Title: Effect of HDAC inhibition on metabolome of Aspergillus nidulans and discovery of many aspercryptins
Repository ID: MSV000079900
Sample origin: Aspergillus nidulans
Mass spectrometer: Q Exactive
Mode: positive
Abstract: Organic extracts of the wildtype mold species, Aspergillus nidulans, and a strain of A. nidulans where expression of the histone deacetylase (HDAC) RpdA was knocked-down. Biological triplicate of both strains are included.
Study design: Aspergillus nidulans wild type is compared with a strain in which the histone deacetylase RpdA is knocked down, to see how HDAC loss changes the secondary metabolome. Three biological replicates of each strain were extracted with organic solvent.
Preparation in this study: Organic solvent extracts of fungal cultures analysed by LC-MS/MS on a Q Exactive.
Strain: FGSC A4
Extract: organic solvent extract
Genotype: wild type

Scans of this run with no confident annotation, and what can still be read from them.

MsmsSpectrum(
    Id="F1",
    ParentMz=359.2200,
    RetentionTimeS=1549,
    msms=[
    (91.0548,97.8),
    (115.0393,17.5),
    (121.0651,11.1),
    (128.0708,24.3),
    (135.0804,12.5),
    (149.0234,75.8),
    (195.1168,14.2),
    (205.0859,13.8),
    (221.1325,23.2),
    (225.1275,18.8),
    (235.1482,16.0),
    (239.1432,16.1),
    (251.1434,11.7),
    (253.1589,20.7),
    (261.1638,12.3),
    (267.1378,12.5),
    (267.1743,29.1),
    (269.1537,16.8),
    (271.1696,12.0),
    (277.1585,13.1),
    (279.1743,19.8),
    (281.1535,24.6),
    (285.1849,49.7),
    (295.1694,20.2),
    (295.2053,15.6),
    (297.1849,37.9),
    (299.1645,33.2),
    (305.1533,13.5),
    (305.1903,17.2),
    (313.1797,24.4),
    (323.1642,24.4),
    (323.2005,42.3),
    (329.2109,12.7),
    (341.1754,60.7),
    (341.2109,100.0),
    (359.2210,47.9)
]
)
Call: Ion formula probably C22H31O4+. This spectrum alone may not be enough to confirm it.

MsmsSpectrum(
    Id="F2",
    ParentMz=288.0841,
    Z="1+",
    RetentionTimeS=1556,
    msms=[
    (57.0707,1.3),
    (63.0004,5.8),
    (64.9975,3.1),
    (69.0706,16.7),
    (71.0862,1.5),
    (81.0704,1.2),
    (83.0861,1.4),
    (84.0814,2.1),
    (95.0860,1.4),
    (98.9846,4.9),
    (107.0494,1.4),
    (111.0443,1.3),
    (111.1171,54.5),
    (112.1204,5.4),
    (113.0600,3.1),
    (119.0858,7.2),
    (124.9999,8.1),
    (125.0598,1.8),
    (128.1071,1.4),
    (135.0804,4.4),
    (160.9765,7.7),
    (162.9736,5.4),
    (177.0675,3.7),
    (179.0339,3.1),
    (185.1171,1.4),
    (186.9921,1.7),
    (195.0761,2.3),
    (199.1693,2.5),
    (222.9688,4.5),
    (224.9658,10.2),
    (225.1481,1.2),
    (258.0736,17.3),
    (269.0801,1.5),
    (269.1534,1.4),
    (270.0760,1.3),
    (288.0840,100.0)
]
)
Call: Peaks explained: 258.0736 C12H13NNaO4+, 135.0804 C9H11O+, 119.0858 C9H11+, 69.0706 C5H9+. Likely formula C13H15NO5 ([M+Na]+, ion C13H15NNaO5+).

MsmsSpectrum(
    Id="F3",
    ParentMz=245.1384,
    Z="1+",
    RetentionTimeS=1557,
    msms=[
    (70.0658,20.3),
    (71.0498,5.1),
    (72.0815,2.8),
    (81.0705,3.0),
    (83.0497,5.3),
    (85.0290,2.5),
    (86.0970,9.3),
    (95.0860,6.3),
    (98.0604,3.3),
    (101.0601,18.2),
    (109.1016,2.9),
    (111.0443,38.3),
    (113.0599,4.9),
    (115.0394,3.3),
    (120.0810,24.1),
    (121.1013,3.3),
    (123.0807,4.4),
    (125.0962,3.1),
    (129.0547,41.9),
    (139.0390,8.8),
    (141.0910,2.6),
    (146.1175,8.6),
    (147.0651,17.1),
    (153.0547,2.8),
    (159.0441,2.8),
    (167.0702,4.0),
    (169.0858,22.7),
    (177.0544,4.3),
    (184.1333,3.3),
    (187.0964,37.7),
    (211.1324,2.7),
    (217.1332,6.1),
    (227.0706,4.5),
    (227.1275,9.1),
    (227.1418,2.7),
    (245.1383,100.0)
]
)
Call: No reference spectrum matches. No formula scored well. Neutral losses: H2O to 227.1275. Fragments with one fitting formula: 120.0810 C8H10N+, 111.0443 C6H7O2+, 70.0658 C4H8N+. Possible markers: 120.0810 (phenylalanine immonium), 70.0658 (proline immonium).

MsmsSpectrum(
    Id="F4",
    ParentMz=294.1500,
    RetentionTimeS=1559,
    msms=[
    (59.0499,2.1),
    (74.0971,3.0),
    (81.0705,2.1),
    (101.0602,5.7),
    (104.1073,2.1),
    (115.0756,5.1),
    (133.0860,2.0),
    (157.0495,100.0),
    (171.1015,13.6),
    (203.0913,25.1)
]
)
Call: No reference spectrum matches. No formula scored well. Fragments with one fitting formula: 115.0756 C6H11O2+, 101.0602 C5H9O2+.

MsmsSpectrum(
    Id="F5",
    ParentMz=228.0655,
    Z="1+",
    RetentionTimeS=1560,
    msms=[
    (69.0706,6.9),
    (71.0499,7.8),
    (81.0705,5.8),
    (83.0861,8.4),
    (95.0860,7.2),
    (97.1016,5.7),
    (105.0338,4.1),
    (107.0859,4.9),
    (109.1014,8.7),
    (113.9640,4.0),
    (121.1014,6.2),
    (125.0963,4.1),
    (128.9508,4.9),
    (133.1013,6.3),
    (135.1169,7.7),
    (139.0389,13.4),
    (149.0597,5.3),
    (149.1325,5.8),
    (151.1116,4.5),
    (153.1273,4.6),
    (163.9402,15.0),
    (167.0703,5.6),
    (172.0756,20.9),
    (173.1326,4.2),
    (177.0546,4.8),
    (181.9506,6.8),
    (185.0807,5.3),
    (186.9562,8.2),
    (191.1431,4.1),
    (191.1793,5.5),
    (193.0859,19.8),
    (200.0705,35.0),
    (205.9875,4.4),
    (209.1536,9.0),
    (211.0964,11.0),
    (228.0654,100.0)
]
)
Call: Assigned ions: 200.0705 C12H10NO2+, 172.0756 C11H10NO+, 139.0389 C7H7O3+. Likely formula C13H9NO3 ([M+H]+, ion C13H10NO3+).

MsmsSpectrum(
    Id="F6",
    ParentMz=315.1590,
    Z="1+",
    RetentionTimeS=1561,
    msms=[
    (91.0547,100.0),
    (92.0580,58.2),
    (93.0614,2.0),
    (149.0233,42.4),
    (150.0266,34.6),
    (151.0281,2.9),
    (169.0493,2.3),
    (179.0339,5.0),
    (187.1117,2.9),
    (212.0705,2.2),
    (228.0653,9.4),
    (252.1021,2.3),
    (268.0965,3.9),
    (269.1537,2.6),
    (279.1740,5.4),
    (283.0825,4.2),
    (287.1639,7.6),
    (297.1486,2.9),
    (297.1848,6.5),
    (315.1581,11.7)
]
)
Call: Assigned ions: 149.0233 C8H5O3+, 91.0547 C7H7+. Likely formula C17H24O4 ([M+Na]+, ion C17H24NaO4+).

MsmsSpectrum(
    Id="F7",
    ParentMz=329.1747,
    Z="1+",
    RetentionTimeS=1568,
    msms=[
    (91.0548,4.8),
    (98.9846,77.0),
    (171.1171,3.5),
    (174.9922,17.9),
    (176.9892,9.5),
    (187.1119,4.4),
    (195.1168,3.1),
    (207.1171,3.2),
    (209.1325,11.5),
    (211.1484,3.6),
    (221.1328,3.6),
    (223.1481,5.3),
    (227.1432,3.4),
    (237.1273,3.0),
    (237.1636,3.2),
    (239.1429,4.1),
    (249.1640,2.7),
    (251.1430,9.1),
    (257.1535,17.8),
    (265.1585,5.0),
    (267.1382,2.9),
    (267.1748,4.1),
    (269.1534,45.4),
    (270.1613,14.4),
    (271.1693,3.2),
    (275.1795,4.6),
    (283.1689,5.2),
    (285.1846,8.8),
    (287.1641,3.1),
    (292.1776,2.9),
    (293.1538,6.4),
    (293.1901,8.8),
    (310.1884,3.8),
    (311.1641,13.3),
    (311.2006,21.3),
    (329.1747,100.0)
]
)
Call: Composition C20H25O4+; not identified further.

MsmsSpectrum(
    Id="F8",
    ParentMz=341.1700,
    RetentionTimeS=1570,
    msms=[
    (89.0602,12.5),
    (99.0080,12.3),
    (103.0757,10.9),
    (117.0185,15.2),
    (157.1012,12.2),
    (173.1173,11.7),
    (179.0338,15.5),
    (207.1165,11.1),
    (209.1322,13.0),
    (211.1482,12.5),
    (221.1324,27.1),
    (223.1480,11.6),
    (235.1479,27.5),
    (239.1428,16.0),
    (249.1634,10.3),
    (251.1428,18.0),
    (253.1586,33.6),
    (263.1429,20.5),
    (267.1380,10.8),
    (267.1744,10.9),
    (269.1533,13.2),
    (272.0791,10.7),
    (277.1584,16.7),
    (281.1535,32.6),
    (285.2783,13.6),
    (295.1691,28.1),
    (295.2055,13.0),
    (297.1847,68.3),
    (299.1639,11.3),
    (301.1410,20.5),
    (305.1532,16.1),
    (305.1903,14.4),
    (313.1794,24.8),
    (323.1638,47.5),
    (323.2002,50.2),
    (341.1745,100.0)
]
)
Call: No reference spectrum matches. No formula scored well. Fragments with one fitting formula: 157.1012 C12H13+, 99.0080 C4H3O3+, 89.0602 C4H9O2+. Possible markers: 89.0602 (polyethylene glycol unit).

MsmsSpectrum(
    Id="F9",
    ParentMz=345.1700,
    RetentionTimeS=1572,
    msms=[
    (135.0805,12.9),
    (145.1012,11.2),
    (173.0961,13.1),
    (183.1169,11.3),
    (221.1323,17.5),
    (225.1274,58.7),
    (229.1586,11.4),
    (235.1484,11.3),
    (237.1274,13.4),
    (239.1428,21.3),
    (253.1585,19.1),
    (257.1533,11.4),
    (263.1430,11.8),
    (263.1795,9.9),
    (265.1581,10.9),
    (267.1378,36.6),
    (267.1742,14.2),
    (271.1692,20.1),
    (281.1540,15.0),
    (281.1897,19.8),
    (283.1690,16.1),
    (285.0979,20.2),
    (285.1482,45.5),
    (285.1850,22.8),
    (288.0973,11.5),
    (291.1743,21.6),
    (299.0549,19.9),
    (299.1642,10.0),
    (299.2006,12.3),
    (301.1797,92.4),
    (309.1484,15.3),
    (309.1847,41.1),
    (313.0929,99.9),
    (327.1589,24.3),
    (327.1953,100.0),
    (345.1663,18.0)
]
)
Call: Fragments: 327.1589 C20H23O4+, 301.1797 C19H25O3+, 285.1482 C18H21O3+, 267.1378 C18H19O2+, 239.1428 C17H19O+, 225.1274 C16H17O+. Composition C20H25O5+; not identified further.

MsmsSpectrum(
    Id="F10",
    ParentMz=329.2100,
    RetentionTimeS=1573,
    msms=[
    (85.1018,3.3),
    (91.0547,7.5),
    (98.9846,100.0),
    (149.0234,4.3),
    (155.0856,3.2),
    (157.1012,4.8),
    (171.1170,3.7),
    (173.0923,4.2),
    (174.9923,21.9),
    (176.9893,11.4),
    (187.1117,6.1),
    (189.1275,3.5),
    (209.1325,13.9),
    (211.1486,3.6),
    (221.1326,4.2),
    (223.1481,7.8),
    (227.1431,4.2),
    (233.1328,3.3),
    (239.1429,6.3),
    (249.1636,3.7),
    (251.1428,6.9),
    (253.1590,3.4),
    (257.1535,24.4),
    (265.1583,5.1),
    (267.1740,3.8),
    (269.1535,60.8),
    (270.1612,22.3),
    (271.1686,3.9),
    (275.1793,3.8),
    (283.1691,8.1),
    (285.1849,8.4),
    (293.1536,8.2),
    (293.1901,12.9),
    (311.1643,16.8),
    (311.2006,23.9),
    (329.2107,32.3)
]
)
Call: Peaks explained: 269.1535 C18H21O2+, 257.1535 C17H21O2+. Composition C21H29O3+; not identified further.

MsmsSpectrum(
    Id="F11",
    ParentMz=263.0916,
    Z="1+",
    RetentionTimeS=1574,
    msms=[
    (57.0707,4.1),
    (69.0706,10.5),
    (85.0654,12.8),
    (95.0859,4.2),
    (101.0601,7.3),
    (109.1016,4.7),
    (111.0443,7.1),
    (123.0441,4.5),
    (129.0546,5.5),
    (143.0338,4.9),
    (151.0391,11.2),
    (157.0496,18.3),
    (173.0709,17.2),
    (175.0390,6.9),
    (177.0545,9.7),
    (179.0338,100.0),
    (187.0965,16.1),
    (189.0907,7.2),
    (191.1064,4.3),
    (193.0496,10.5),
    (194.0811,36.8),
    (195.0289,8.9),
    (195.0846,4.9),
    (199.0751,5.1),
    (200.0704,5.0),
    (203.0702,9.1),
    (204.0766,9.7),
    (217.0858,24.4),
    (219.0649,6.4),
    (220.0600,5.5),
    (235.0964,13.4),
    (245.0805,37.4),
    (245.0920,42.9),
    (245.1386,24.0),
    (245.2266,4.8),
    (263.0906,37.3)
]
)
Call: Peaks explained: 245.0805 C14H13O4+, 217.0858 C13H13O3+, 179.0338 C9H7O4+, 157.0496 C7H9O4+. Likely formula C14H14O5 ([M+H]+, ion C14H15O5+).

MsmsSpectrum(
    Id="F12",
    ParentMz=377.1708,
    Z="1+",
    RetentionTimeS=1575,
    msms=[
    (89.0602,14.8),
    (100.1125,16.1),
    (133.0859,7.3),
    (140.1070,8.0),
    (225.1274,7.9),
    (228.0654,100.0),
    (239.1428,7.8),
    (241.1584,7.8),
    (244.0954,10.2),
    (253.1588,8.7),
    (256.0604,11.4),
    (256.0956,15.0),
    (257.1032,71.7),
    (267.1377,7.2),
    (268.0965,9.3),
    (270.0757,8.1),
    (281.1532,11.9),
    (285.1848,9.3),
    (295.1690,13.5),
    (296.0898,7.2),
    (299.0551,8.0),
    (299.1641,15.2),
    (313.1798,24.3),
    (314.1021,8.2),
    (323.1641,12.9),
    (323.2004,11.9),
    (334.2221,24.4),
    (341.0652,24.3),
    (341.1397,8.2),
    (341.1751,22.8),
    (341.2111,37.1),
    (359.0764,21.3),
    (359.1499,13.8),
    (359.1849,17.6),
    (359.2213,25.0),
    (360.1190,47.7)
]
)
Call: Assigned ions: 257.1032 C12H17O6+, 228.0654 C13H10NO3+. Ion formula probably C19H25N2O6+. Much of the strong signal is not assigned to this ion.

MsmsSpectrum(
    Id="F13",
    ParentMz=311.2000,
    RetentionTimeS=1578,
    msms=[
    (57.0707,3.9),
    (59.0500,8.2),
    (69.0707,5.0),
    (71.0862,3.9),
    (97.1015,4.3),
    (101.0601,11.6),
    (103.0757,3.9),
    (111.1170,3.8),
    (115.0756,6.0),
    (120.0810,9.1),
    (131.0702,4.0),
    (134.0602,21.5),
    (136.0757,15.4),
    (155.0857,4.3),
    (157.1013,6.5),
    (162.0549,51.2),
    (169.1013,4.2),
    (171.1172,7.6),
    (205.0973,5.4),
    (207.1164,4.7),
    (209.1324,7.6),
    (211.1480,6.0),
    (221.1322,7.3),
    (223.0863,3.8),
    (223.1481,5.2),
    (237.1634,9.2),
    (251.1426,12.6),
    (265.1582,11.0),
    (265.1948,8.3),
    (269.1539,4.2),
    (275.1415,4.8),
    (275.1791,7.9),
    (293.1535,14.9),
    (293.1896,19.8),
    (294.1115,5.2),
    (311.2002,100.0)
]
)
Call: Reads as calcium adduct ion (CaC15H31N2O2+).

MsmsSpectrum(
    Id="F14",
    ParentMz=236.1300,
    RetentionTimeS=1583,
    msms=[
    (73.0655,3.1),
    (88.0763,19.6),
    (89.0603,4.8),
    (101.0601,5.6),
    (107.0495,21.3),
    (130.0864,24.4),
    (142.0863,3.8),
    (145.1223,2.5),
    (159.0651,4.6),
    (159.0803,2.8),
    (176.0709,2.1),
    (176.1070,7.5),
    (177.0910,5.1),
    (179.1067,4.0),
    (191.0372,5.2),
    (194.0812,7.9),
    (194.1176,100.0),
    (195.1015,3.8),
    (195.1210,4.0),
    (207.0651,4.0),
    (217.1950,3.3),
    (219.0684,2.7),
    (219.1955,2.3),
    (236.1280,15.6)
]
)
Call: Fragments: 194.1176 C11H16NO2+, 130.0864 C6H12NO2+, 107.0495 C7H7O+, 88.0763 C4H10NO+. Likely formula C13H17NO3 ([M+H]+, ion C13H18NO3+).

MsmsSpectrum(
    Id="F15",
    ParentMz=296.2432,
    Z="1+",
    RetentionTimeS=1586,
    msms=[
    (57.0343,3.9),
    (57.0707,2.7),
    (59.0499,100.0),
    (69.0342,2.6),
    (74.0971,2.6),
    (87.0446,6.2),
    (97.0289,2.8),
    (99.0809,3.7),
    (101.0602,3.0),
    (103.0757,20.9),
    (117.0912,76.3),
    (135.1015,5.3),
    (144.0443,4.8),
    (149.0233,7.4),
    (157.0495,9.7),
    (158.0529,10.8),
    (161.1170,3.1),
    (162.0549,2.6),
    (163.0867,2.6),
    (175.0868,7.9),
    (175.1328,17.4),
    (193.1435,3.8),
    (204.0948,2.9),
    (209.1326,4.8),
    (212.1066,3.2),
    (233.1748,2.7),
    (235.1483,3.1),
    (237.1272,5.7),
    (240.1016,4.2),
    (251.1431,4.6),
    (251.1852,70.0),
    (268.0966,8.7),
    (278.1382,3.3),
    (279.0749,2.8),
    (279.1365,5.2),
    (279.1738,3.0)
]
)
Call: Fragment formulas: 117.0912 C6H13O2+, 59.0499 C3H7O+. Ion formula probably C14H34NO5+.
Possible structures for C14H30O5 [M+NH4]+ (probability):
CCOCC(C)OCC(C)OCC(C)OCC(C)O 0.27
2-[2-[2-(2-ethoxypropoxy)propoxy]propoxy]propan-1-ol, CCOC(C)COC(C)COC(C)COC(C)CO 0.08
CCOCCCOCCCOCCCOCCCO (in silico) 0.03
something else 0.62

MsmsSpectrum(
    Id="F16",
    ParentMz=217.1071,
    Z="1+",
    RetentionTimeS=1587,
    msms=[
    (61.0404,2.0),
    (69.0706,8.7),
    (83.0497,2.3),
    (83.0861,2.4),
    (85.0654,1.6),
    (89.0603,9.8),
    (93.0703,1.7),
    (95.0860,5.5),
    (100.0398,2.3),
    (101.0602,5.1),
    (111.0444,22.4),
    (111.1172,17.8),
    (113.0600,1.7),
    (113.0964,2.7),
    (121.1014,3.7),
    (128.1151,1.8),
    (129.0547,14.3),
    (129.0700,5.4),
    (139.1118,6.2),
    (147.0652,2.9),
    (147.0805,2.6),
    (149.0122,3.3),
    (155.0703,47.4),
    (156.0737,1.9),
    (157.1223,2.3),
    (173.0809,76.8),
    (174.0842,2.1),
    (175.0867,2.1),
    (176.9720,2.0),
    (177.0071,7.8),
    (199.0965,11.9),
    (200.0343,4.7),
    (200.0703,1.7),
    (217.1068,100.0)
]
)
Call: Fragments: 173.0809 C8H13O4+, 155.0703 C8H11O3+, 111.1172 C8H15+, 111.0444 C6H7O2+. [M+H]+ of C10H16O5; best candidate, uncertain: Lactone G (AA-DEG), O=C1CCCCC(=O)OCCOCCO1.
Possible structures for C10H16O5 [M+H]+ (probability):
Lactone G (AA-DEG), O=C1CCCCC(=O)OCCOCCO1 0.59
something else 0.41
